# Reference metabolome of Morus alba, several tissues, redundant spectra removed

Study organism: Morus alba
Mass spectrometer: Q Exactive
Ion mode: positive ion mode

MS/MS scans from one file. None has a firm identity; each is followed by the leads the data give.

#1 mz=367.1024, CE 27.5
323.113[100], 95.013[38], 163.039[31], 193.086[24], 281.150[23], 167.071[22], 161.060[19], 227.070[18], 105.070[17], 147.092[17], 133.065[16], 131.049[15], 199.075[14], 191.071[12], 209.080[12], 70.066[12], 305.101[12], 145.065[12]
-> Mass differences fit CO2 to 323.113, C6H8O6 to 191.071. Small ions: 167.071 C9H11O3+, 147.092 C9H11N2+, 145.065 C10H9O+, 105.070 C8H9+, 95.013 C5H3O2+.

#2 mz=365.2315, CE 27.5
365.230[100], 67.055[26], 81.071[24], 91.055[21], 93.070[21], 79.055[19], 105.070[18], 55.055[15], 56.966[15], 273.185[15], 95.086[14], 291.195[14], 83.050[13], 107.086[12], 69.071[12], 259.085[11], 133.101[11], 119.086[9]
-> Small ions: 133.101 C10H13+, 119.086 C9H11+, 107.086 C8H11+, 105.070 C8H9+, 95.086 C7H11+, 93.070 C7H9+, 91.055 C7H7+. Possible markers: 91.055 (benzyl or tropylium).

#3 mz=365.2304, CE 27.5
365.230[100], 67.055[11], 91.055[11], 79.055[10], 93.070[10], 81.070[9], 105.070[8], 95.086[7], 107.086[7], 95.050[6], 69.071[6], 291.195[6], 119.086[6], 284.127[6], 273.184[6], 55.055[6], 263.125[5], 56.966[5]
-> Small ions: 119.086 C9H11+, 107.086 C8H11+, 105.070 C8H9+, 95.086 C7H11+, 95.050 C6H7O+, 93.070 C7H9+, 91.055 C7H7+, 81.070 C6H9+. Possible markers: 91.055 (benzyl or tropylium).

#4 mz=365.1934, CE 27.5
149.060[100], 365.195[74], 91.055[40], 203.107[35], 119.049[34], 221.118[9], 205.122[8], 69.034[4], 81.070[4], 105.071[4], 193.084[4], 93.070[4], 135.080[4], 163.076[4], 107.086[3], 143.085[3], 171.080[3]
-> Tentative composition C18H30NaO6+. This spectrum alone may not be enough to confirm it. Estimated probability 0.64.

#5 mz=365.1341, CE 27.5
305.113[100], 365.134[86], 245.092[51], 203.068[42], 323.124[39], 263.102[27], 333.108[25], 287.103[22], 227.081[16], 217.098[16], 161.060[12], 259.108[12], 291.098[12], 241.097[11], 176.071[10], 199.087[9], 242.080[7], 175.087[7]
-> Mass differences fit CH4O to 333.108, C2H2O to 323.124, C2H4O2 to 305.113. Main product ions: 323.124 C15H19N2O6+, 305.113 C15H17N2O5+, 245.092 C13H13N2O3+. Likely formula C17H20N2O7 ([M+H]+, ion C17H21N2O7+). Estimated probability 0.85.

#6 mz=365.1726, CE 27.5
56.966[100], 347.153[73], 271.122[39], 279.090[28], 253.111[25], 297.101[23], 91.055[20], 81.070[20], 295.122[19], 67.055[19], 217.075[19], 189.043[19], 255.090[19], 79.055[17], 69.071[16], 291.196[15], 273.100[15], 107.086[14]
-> Likely calcium adduct ion: CaC14H31NO7+. Estimated probability 0.53.

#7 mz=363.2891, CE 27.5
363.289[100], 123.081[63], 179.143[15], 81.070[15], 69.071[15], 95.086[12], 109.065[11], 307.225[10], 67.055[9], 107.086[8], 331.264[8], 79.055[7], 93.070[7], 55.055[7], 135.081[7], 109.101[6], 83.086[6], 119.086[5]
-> Mass differences fit CH4O to 331.264. Peaks explained: 179.143 C12H19O+, 123.081 C8H11O+. [M+H]+ of C23H38O3; a weak lead is methyl 11-(3,4-dimethyl-5-pentylfuran-2-yl)undec-10-enoate, CCCCCc1oc(C=CCCCCCCCCC(=O)OC)c(C)c1C or something close to it. Likely class: Fatty Acyls. Estimated probability 0.54.
Candidates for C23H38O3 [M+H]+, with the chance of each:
- 54% methyl 11-(3,4-dimethyl-5-pentylfuran-2-yl)undec-10-enoate, CCCCCc1oc(C=CCCCCCCCCC(=O)OC)c(C)c1C
- 46% not listed

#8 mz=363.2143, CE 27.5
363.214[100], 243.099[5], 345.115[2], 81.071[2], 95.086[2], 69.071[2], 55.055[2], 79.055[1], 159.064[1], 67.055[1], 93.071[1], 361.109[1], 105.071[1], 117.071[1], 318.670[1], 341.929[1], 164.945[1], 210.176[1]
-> Small ions: 95.086 C7H11+, 93.071 C7H9+, 67.055 C5H7+.

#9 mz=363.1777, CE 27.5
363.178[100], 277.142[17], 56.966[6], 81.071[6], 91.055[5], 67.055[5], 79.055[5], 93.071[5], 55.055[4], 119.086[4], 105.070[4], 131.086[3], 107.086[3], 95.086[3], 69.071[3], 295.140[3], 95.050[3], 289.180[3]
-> Likely formula C18H28O6 ([M+Na]+, ion C18H28NaO6+). Estimated probability 0.70.

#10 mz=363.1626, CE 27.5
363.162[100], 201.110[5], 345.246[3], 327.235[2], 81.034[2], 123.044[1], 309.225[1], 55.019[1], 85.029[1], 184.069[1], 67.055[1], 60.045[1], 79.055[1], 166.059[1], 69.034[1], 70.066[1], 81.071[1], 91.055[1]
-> Mass differences fit C6H10O5 to 201.110. Small ions: 123.044 C7H7O2+, 91.055 C7H7+, 81.034 C5H5O+. Possible markers: 91.055 (benzyl or tropylium).

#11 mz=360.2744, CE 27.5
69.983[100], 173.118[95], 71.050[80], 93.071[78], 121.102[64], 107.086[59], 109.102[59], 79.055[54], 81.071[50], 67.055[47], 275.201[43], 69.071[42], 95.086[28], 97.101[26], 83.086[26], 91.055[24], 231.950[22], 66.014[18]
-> Likely formula C19H34O5 ([M+NH4]+, ion C19H38NO5+). Estimated probability 0.79.

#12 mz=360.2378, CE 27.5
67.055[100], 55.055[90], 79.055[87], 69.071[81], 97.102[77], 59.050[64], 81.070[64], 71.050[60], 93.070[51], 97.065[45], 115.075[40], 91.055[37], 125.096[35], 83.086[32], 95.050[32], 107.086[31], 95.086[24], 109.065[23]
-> Tentative composition C18H34NO6+. This spectrum alone may not be enough to confirm it. Estimated probability 0.73.

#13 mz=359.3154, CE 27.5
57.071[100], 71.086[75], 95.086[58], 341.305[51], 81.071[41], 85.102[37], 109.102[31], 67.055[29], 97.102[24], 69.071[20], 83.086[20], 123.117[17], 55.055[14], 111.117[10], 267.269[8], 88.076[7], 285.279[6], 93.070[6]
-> Mass differences fit H2O to 341.305. Likely the lipid MG 18:0 (C21H42O4, [M+H]+). Estimated probability 0.74.

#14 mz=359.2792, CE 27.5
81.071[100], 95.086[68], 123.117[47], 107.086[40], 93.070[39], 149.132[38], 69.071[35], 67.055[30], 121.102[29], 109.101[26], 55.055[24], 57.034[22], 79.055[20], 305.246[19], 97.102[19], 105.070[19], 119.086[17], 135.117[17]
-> Likely formula C20H38O5 ([M+H]+, ion C20H39O5+). Estimated probability 0.71.

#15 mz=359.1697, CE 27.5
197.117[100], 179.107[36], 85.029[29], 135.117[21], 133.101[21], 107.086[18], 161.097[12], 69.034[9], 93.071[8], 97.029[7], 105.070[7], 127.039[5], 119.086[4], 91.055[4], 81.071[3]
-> Mass differences fit C6H10O5 to 197.117, C6H12O6 to 179.107. [M+H]+ of C17H26O8; a weak lead is CC1(C)CC(OC2OC(CO)C(O)C(O)C2O)CC2(C)OC(=O)C=C12 or something close to it. Likely class: Organooxygen compounds. Estimated probability 0.61.
Candidates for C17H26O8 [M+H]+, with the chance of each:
- 61% CC1(C)CC(OC2OC(CO)C(O)C(O)C2O)CC2(C)OC(=O)C=C12
- 39% not listed
